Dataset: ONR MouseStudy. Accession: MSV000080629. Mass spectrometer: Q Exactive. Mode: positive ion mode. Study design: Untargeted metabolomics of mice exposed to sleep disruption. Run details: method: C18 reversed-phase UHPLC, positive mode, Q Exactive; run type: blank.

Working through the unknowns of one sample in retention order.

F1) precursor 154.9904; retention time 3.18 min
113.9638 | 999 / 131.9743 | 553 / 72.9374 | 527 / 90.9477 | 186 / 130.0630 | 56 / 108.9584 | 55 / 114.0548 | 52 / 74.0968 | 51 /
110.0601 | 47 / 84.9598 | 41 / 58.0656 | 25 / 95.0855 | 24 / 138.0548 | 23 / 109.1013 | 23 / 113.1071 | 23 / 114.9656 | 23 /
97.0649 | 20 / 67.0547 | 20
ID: Reads as inorganic or metal-containing ion.

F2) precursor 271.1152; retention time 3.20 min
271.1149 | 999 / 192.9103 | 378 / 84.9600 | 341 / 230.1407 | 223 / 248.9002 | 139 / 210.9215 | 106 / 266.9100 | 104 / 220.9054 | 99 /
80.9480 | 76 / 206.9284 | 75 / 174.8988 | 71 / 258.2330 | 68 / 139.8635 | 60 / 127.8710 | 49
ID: Reads as inorganic or metal-containing ion. This scan alone may not settle the call.

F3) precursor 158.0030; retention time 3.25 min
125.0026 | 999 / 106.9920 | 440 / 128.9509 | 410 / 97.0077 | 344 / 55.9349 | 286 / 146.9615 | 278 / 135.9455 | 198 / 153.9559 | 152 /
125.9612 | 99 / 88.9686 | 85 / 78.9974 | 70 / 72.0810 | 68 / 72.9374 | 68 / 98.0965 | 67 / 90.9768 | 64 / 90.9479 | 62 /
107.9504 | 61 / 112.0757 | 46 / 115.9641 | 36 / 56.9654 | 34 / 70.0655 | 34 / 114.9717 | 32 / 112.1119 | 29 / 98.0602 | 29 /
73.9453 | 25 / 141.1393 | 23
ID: Not annotated.

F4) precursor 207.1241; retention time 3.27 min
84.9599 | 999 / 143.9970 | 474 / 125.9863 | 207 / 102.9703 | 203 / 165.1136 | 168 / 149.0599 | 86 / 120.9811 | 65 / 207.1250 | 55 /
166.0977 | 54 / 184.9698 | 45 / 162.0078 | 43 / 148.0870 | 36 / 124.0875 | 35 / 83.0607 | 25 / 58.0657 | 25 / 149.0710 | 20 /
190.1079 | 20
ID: Tentative composition C10H15N4O+. This spectrum alone may not be enough to confirm it. Some main peaks are unassigned, so the spectrum may be mixed.

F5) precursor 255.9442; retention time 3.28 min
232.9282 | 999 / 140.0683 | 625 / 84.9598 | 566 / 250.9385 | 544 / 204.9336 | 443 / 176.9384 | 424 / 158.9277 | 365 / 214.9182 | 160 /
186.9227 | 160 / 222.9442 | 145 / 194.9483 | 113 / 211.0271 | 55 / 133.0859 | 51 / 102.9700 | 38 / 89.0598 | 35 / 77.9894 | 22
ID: Reads as inorganic or metal-containing ion.

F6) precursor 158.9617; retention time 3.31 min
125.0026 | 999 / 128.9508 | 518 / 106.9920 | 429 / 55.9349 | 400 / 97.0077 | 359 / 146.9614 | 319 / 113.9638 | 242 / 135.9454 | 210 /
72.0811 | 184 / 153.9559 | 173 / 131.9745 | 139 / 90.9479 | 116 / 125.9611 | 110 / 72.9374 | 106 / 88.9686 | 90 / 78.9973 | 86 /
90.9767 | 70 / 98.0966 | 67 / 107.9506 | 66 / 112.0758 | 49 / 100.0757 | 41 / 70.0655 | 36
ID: Reads as inorganic or metal-containing ion.

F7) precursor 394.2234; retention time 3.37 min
209.1174 | 999 = C12H17O3+ from *C(C)(C)c1ccc(OCC(O)CO)cc1 / 135.0806 | 669 = C9H11O+ / 210.1209 | 122 / 136.0841 | 49 / 64.9778 | 35 / 91.9271 | 33 / 332.9904 | 32 / 284.1065 | 28 /
229.9543 | 28 / 216.9523 | 28 / 77.1056 | 26
ID: [M+NH4]+ of C21H28O6, probably Bisphenol A bis(2,3-dihydroxypropyl) ether, CC(C)(c1ccc(OCC(O)CO)cc1)c1ccc(OCC(O)CO)cc1. Likely class: Benzene and substituted derivatives.
Candidates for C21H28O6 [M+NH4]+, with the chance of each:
- 90% Bisphenol A bis(2,3-dihydroxypropyl) ether, CC(C)(c1ccc(OCC(O)CO)cc1)c1ccc(OCC(O)CO)cc1
- 10% something else

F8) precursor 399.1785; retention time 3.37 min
399.1777 | 999 = C21H28NaO6+ precursor / 71.0859 | 171 = C5H11+ / 101.0599 | 104 = C5H9O2+ / 129.0546 | 94 = C6H9O3+ / 147.0655 | 80 = C6H11O4+ / 111.0440 | 69 = C6H7O2+ / 85.1014 | 57 = C6H13+ / 64.9775 | 55 /
219.8994 | 53 / 126.8428 | 50 / 262.9243 | 47 / 137.0740 | 44
ID: Tentative composition C21H28NaO6+. This scan alone may not settle the call.

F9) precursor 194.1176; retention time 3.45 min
194.1176 | 999 = C11H16NO2+ precursor / 135.0441 | 543 = C8H7O2+ loss of C3H9N / 58.0656 | 157 = C3H8N+ loss of C8H8O2 / 136.0474 | 49 / 107.0495 | 30 = C7H7O+ loss of C4H9NO / 177.0543 | 29 / 145.0283 | 16 / 89.0599 | 16
ID: [M]+ of C11H16NO2; best candidate, uncertain: (4-carboxyphenyl)methyl-trimethylazanium, C[N+](C)(C)Cc1ccc(C(=O)O)cc1.
Candidates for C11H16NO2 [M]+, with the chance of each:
- 57% (4-carboxyphenyl)methyl-trimethylazanium, C[N+](C)(C)Cc1ccc(C(=O)O)cc1
- 6% (3-carboxyphenyl)methyl-trimethylazanium, C[N+](C)(C)Cc1cccc(C(=O)O)c1
- 37% something else

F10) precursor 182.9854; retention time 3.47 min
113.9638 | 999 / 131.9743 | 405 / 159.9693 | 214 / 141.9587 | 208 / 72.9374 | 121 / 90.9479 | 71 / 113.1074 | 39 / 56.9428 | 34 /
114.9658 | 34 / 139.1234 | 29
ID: Reads as inorganic or metal-containing ion.

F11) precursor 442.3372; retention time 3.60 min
59.0496 | 999 = C3H7O+ / 117.0910 | 382 = C6H13O2+ / 175.1328 | 137 = C9H19O3+ / 233.1749 | 42 = C12H25O4+ / 57.0340 | 35 / 278.2197 | 24 / 80.9480 | 24 / 165.9824 | 22
ID: [M+NH4]+ of C21H44O8, probably PPG (7), CC(O)COC(C)COC(C)COC(C)COC(C)COC(C)COC(C)CO. Likely class: Organooxygen compounds.
Candidates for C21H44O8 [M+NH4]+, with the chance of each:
- 85% PPG (7), CC(O)COC(C)COC(C)COC(C)COC(C)COC(C)COC(C)CO
- 3% CC(O)COCC(C)OCC(C)OCC(C)OCC(C)OCC(C)OCC(C)O
- 12% something else

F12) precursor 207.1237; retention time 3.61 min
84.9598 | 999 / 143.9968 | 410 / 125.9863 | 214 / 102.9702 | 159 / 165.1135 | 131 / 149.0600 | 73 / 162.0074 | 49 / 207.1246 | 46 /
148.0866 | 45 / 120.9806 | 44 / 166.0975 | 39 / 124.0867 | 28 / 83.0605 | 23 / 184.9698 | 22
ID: Tentative composition C10H15N4O+. This spectrum alone may not be enough to confirm it. Some main peaks are unassigned, so the spectrum may be mixed.

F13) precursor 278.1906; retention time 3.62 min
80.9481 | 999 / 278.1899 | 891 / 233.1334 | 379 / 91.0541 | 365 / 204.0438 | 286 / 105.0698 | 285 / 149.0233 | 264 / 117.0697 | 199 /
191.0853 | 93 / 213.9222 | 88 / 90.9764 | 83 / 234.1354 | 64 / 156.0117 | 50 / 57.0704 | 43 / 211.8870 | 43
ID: Composition C20H24N+; not identified further.

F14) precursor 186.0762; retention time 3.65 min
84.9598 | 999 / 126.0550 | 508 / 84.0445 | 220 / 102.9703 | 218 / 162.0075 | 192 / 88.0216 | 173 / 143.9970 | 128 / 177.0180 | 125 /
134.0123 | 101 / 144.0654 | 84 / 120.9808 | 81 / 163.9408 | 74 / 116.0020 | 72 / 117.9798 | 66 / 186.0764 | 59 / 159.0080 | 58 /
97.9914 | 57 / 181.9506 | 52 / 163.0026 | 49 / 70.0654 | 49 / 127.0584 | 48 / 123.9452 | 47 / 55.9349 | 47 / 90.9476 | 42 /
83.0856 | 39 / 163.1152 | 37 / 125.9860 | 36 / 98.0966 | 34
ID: Tentative composition C8H12NO4+. This spectrum alone may not be enough to confirm it. Some main peaks are unassigned, so the spectrum may be mixed.

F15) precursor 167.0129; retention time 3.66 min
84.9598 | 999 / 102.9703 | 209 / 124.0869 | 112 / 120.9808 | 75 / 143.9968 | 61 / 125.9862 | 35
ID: Reads as inorganic or metal-containing ion.

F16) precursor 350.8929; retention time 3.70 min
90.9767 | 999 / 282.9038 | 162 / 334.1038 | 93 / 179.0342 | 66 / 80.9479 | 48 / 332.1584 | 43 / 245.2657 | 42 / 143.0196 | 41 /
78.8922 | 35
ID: Reads as inorganic or metal-containing ion.

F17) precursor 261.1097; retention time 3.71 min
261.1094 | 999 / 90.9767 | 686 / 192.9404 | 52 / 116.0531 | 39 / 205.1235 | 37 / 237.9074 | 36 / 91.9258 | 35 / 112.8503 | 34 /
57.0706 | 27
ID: Reads as inorganic or metal-containing ion.

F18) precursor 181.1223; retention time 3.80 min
181.1221 | 999 = C11H17O2+ precursor / 56.9653 | 255 / 121.0647 | 210 = C8H9O+ loss of C3H8O / 163.1118 | 144 = C11H15O+ loss of H2O / 135.1166 | 143 = C10H15+ loss of CH2O2 / 140.0682 | 109 / 139.1228 | 90 / 107.0854 | 83 = C8H11+ loss of C3H6O2 /
97.9911 | 81 / 116.0017 | 79 / 111.9682 | 77 / 93.0697 | 63 = C7H9+ loss of C4H8O2 / 145.1009 | 58 = C11H13+ loss of 2 H2O / 95.0856 | 48 = C7H11+ loss of C4H6O2 / 121.1011 | 47 = C9H13+ loss of C2H4O2 / 136.1202 | 31 /
135.0076 | 28 / 116.9715 | 23 / 140.0819 | 23 / 123.0801 | 23 = C8H11O+ loss of C3H6O / 164.0816 | 23 / 138.1021 | 23 / 111.0918 | 21 / 81.0700 | 21 = C6H9+ loss of C5H8O2 /
164.1172 | 19 / 139.0751 | 18 = C8H11O2+ loss of C3H6 / 122.0692 | 18 / 176.9795 | 17
ID: Composition C11H17O2+; not identified further.

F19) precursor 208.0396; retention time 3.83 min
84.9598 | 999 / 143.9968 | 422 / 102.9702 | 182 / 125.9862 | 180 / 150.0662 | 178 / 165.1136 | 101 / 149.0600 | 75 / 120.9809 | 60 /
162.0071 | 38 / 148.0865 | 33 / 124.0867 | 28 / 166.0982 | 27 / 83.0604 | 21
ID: Reads as inorganic or metal-containing ion.
